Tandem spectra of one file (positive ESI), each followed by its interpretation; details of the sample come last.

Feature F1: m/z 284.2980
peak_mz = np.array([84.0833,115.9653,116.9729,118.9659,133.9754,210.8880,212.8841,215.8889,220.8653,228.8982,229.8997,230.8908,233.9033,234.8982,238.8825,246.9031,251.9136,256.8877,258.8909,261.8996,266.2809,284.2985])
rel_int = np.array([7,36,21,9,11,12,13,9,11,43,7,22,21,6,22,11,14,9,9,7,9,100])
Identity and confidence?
Reads as inorganic or metal-containing ion. Estimated probability 0.80. Elutes at 9.3 min.

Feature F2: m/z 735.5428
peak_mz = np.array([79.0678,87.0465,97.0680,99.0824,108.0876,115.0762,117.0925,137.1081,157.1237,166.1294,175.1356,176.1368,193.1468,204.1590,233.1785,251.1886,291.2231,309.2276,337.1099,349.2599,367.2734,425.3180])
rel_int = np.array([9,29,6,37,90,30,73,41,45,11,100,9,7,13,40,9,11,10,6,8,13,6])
ion = ["","","","C6H11O+","","C6H11O2+","C6H13O2+","","C9H17O2+","","","","","C10H22NO3+","","","","","","","",""]
Best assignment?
Best ion formula, uncertain: C42H76N2O6P+. This scan alone may not settle the call. Estimated probability 0.83. Elutes at 9.4 min.

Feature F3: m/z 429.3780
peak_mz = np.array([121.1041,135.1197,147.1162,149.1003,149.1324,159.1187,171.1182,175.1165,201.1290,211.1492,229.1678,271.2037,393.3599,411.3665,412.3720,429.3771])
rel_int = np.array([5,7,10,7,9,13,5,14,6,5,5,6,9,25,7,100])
ion = ["","","C11H15+","","C11H17+","C12H15+","C13H15+","","C14H17O+","C16H19+","","C19H27O+ (C10H22O lost)","","C29H47O+ (H2O lost)","","precursor"]
What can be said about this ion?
Composition C29H49O2+; not identified further. Class: Steroids and steroid derivatives. This scan alone may not settle the call. Estimated probability 0.96. Elutes at 9.4 min.
Possible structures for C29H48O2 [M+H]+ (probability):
CCC(CCC(C)C1CCC2C3C(=O)C=C4CC(O)CCC4(C)C3CCC12C)C(C)C (27%)
CCC(CCC(C)C1CCC2C3C(C=O)=C4CC(O)CCC4(C)C3CCC12C)C(C)C (15%)
Stigmastane-3,6-dione, CCC(CCC(C)C1CCC2C3CC(=O)C4CC(=O)CCC4(C)C3CCC12C)C(C)C (14%)
CCC(CCC(C)C1CCC2C3C(=O)C(=O)C4CCCCC4(C)C3CCC12C)C(C)C (4%)
other (40%)

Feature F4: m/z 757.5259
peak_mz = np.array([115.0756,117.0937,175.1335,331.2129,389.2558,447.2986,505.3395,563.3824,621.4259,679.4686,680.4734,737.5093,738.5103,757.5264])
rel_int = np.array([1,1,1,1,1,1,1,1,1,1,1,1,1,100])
ion = ["C6H11O2+","","C9H19O3+","","","","","","","","","","","precursor"]
Identity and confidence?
Best ion formula, uncertain: C42H75N2NaO6P+. Another ion of the same compound would help confirm this. Estimated probability 0.88. Elutes at 9.4 min.

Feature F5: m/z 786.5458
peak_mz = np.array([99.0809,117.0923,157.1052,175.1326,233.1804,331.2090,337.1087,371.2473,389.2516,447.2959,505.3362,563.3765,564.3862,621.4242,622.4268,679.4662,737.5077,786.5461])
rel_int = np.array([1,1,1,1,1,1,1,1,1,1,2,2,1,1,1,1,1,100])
ion = ["C6H11O+","C6H13O2+","","C9H19O3+","","","","","","","","","","","","","","precursor"]
What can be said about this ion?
Best ion formula, uncertain: C44H78NNaO7P+. Another ion of the same compound would help confirm this. Estimated probability 0.72. Elutes at 9.6 min.

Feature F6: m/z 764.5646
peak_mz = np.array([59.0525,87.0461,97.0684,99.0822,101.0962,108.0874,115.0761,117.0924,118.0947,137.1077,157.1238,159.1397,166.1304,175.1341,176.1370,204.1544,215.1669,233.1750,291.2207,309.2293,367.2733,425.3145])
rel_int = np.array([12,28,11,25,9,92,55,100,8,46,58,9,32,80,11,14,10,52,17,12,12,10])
ion = ["","C4H7O2+","","C6H11O+","C6H13O+","","C6H11O2+","C6H13O2+","","","C9H17O2+","C9H19O2+","","C9H19O3+","","","","C12H25O4+","","","",""]
What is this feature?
Tentatively the lipid PC O-36:6 (C44H78NO7P, [M+H]+). This scan alone may not settle the call. Estimated probability 0.62. Elutes at 9.6 min.

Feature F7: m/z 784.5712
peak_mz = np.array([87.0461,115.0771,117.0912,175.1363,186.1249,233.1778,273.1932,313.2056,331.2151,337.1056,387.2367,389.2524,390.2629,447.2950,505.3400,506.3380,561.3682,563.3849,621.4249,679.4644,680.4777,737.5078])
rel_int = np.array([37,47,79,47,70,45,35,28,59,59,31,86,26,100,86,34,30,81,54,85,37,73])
ion = ["","C6H11O2+","C6H13O2+","","","","","","","","","","","C27H43O3S+","","","C30H58O5PS+","","","","",""]
Best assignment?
[M]+ of C44H83NO6PS; a weak lead is arachidonoyl monothiophosphatidylcholine, CCCCCC=CCC=CCC=CCC=CCCCC(=O)SC(COCCCCCCCCCCCCCCCC)COP(=O)(O)OCC[N+](C)(C)C or something close to it. This scan alone may not settle the call. Estimated probability 0.50. Elutes at 9.6 min.
Possible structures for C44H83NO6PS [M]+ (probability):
arachidonoyl monothiophosphatidylcholine, CCCCCC=CCC=CCC=CCC=CCCCC(=O)SC(COCCCCCCCCCCCCCCCC)COP(=O)(O)OCC[N+](C)(C)C (50%)
other (50%)

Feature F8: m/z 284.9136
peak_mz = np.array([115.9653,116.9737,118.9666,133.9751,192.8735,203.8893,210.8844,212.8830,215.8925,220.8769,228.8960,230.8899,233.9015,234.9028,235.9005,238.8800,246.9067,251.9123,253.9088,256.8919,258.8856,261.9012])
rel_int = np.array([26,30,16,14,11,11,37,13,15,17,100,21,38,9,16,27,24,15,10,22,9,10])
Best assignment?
Reads as inorganic or metal-containing ion. Estimated probability 0.80. Elutes at 9.8 min.

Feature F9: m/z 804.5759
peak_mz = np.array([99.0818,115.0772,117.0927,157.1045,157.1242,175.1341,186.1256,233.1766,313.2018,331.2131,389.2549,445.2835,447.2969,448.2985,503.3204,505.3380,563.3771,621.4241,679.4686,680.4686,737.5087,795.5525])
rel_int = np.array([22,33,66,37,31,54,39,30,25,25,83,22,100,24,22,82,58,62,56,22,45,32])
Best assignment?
Low-mass fragments fit 157.1242 C9H17O2+, 115.0772 C6H11O2+. Elutes at 9.8 min.

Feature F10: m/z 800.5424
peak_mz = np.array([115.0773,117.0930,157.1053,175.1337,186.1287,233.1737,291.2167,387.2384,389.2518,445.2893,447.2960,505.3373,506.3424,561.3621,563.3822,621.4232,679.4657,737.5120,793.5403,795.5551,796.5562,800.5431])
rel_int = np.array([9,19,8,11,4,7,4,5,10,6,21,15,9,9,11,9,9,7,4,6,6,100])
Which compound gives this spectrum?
Low-mass fragments fit 117.0930 C6H13O2+, 115.0773 C6H11O2+. Elutes at 9.9 min.

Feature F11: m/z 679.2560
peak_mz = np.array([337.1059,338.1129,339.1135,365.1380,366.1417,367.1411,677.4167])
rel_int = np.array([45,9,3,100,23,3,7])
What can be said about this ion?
Candidate ion formulas, none certain: C33H43O15+ (score 0.17, explains 92%); C40H39O10+ (score 0.09, explains 92%). Elutes at 10.0 min.

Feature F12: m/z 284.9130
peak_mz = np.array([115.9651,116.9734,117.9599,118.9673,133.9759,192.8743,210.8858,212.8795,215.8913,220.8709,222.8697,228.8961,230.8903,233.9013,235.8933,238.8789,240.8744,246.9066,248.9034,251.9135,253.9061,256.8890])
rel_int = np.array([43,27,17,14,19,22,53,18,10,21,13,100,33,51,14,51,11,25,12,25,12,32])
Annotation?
Reads as inorganic or metal-containing ion. Estimated probability 0.80. Elutes at 10.4 min.

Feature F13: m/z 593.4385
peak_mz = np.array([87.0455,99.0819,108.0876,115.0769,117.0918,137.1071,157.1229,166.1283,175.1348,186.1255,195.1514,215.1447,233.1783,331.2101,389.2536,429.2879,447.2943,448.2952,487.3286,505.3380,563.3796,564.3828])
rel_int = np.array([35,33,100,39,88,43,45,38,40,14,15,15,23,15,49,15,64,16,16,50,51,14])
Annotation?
Low-mass fragments fit 87.0455 C4H7O2+. Elutes at 10.4 min.

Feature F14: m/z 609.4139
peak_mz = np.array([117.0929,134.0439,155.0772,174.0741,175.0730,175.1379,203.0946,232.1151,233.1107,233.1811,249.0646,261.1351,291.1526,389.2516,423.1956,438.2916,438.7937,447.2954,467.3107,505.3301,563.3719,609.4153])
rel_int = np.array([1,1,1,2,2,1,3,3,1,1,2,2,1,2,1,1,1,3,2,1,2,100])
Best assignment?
Mass differences fit C2H6O to 563.3719. Low-mass fragments fit 117.0929 C6H13O2+. Elutes at 10.5 min.

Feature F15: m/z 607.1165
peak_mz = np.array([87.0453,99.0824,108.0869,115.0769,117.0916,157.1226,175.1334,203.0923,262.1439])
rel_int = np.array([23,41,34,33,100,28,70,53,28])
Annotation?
Low-mass fragments fit 99.0824 C6H11O+, 87.0453 C4H7O2+. Elutes at 10.6 min.

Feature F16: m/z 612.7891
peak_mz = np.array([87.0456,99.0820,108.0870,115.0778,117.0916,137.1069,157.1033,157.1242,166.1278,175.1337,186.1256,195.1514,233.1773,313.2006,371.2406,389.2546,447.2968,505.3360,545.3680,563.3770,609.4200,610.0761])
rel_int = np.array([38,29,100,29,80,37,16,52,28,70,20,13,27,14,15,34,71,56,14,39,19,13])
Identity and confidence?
Low-mass fragments fit 157.1242 C9H17O2+, 87.0456 C4H7O2+. Elutes at 10.7 min.

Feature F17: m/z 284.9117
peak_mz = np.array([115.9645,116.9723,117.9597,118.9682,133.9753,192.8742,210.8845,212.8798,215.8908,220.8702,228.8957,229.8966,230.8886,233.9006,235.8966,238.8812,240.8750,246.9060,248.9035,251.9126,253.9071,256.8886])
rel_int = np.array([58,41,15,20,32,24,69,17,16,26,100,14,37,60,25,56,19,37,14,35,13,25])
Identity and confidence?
Reads as inorganic or metal-containing ion. Estimated probability 0.80. Elutes at 10.9 min.

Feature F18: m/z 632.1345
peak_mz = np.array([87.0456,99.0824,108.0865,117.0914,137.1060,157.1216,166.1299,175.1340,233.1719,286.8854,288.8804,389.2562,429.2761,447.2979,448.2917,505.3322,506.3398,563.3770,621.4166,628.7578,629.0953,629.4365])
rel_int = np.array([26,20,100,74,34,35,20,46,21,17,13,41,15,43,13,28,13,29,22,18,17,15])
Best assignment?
Low-mass fragments fit 99.0824 C6H11O+, 87.0456 C4H7O2+. Elutes at 10.9 min.

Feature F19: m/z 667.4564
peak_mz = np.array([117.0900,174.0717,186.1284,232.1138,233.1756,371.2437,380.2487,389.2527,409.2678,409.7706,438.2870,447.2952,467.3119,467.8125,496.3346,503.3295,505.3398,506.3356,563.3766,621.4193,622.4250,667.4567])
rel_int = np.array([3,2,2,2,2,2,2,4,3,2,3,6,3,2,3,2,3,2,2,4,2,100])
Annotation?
Mass differences fit C2H6O to 621.4193. Elutes at 11.1 min.

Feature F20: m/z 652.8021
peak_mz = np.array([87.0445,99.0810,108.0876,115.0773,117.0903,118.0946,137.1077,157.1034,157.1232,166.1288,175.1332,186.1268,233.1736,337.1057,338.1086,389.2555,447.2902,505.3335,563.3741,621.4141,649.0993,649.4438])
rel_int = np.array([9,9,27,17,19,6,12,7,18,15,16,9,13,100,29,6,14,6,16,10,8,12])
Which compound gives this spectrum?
Low-mass fragments fit 115.0773 C6H11O2+, 87.0445 C4H7O2+. Elutes at 11.1 min.

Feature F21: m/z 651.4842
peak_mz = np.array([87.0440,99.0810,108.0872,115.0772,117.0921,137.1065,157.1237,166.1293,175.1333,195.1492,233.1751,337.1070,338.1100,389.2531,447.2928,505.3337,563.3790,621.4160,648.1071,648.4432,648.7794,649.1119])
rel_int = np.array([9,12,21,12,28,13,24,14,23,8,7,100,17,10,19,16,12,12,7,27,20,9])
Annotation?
Low-mass fragments fit 115.0772 C6H11O2+, 87.0440 C4H7O2+. Elutes at 11.2 min.

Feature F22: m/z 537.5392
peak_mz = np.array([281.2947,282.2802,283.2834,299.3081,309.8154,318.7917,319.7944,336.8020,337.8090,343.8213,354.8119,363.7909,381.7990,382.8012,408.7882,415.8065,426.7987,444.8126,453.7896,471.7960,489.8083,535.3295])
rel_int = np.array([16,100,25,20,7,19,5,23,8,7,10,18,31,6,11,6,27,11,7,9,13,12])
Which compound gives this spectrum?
[M+H]+ of C34H68N2O2; a weak lead is N-[2-(hexadecanoylamino)ethyl]hexadecanamide, CCCCCCCCCCCCCCCC(=O)NCCNC(=O)CCCCCCCCCCCCCCC or something close to it. Much of the strong signal is not assigned to this ion. Elutes at 11.3 min.

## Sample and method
Organism: Homo sapiens
Acquired on: maXis
Preparation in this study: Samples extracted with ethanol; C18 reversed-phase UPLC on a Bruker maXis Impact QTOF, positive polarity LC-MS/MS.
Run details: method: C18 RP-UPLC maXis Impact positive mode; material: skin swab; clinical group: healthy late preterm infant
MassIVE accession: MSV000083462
